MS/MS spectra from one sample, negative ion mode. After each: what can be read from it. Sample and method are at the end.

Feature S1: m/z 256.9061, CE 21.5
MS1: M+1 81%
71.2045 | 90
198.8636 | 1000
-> Likely inorganic or metal-containing ion. This scan alone may not settle the call. Eluted at 39.2 min.

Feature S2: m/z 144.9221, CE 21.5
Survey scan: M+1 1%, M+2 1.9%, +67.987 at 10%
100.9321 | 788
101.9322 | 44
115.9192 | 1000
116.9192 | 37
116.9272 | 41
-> Likely inorganic or metal-containing ion. Eluted at 39.2 min.

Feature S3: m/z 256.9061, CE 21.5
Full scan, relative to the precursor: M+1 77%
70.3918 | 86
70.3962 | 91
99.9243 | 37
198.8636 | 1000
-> Likely inorganic or metal-containing ion. This scan alone may not settle the call. Eluted at 39.4 min.

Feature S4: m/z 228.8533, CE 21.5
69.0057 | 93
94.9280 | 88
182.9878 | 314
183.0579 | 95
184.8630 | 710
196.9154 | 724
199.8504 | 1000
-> Likely inorganic or metal-containing ion. The spectrum may be mixed. Eluted at 39.4 min.

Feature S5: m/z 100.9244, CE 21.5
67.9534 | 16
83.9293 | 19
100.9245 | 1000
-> Likely inorganic or metal-containing ion. This scan alone may not settle the call. The spectrum may be mixed. Eluted at 39.1 min.

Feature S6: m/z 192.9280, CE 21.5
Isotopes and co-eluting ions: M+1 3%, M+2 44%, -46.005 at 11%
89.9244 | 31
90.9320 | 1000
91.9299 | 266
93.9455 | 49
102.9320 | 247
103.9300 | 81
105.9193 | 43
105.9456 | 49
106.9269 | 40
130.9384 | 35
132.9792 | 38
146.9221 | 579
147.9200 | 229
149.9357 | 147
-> Likely inorganic or metal-containing ion. Eluted at 39.1 min.

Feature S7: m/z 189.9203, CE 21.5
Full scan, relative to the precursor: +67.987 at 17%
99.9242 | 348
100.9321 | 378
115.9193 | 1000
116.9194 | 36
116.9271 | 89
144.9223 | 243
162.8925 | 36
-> Likely inorganic or metal-containing ion. Eluted at 39.3 min.

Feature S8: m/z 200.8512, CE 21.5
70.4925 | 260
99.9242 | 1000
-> Likely inorganic or metal-containing ion. This scan alone may not settle the call. The spectrum may be mixed. Eluted at 39.3 min.

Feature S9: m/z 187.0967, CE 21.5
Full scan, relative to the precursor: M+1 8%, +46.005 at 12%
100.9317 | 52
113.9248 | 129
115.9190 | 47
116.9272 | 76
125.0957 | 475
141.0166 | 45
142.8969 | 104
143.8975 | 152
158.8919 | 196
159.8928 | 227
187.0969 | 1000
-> Likely inorganic or metal-containing ion. This scan alone may not settle the call. Eluted at 39.1 min.

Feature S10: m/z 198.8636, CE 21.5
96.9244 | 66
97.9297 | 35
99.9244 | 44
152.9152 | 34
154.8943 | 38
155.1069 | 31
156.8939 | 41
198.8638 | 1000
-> Likely inorganic or metal-containing ion. Eluted at 39.3 min.

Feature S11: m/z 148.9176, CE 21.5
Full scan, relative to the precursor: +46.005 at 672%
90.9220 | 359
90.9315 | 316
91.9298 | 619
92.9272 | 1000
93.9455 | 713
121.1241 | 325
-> Likely inorganic or metal-containing ion. Eluted at 39.2 min.

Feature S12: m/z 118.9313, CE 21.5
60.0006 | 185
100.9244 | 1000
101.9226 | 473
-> Likely inorganic or metal-containing ion. This scan alone may not settle the call. The spectrum may be mixed. Eluted at 39.1 min.

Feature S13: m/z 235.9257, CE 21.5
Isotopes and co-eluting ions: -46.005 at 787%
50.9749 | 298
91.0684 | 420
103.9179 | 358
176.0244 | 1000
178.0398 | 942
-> Likely inorganic or metal-containing ion. This scan alone may not settle the call. Eluted at 39.3 min.

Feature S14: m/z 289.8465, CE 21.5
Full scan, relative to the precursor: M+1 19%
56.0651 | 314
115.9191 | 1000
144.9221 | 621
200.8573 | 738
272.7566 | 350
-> Likely inorganic or metal-containing ion. Eluted at 39.2 min.

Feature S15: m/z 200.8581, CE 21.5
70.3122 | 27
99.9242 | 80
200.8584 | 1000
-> Likely inorganic or metal-containing ion. This scan alone may not settle the call. Eluted at 39.3 min.

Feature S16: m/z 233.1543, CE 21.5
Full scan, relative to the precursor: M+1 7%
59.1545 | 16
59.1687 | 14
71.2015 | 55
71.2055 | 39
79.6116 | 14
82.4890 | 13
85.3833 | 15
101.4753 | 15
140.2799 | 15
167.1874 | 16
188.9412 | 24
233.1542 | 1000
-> Likely inorganic or metal-containing ion. This scan alone may not settle the call. Eluted at 39.3 min.

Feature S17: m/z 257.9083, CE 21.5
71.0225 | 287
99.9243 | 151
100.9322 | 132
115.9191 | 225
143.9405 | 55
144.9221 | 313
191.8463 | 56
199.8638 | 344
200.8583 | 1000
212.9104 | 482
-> Likely inorganic or metal-containing ion. Eluted at 39.2 min.

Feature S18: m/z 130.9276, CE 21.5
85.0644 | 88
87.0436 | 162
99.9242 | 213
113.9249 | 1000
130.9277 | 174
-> Likely inorganic or metal-containing ion. Eluted at 39.1 min.

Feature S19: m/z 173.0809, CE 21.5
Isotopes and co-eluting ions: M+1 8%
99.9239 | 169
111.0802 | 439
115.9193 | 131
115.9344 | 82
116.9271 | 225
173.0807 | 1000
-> Likely inorganic or metal-containing ion. This scan alone may not settle the call. Eluted at 39.4 min.

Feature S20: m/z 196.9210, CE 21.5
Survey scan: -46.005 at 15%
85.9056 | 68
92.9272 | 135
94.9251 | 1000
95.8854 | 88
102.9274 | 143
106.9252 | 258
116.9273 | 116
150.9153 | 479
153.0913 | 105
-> Likely inorganic or metal-containing ion. This scan alone may not settle the call. Eluted at 39.2 min.

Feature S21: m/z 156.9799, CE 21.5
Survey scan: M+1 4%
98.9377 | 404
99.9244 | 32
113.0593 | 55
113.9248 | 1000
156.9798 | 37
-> Likely inorganic or metal-containing ion. Eluted at 39.1 min.

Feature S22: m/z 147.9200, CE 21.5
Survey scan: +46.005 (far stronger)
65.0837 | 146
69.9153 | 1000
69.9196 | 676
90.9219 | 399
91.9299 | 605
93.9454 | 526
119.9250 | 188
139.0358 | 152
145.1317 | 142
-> Likely inorganic or metal-containing ion. Eluted at 39.3 min.

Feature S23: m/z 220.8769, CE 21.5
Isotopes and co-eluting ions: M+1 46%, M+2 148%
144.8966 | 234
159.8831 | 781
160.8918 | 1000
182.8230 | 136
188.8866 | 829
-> Likely inorganic or metal-containing ion. Eluted at 39.1 min.

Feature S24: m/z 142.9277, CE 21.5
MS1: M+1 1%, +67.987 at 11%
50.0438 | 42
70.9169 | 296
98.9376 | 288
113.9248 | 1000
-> Likely inorganic or metal-containing ion. This scan alone may not settle the call. Eluted at 39.3 min.

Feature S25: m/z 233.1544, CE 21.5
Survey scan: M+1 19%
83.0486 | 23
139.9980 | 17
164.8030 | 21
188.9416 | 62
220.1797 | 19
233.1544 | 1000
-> Likely inorganic or metal-containing ion. This scan alone may not settle the call. Eluted at 39.1 min.

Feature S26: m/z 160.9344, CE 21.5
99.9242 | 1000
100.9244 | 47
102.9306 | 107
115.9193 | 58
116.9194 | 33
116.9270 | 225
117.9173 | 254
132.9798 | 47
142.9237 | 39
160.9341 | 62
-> Likely inorganic or metal-containing ion. The spectrum may be mixed. Eluted at 39.2 min.

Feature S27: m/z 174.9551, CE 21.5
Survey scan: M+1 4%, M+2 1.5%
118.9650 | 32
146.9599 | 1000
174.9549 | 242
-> Probably not a sample metabolite as such: calcium adduct ion, CaC3H3O6-. Eluted at 39.3 min.

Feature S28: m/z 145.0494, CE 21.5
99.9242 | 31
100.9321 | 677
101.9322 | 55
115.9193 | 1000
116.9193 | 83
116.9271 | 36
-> Likely inorganic or metal-containing ion. The spectrum may be mixed. Eluted at 39.2 min.

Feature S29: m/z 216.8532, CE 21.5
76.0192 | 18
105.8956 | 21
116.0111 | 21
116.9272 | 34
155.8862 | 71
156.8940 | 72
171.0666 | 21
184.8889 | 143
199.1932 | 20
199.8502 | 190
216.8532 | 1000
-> Likely inorganic or metal-containing ion. Eluted at 39.3 min.

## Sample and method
Source: Solanum lycopersicum
Mass spectrometer: Thermo Q Exactive Plus Orbitrap
Study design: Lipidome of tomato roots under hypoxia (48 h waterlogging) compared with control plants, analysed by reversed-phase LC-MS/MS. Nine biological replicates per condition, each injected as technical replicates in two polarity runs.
Material: roots
Extract: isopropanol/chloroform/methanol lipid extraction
Treatment: hypoxia (48 h waterlogging)
Method: C30 reversed phase, negative mode
Strain: Moneymaker
Study: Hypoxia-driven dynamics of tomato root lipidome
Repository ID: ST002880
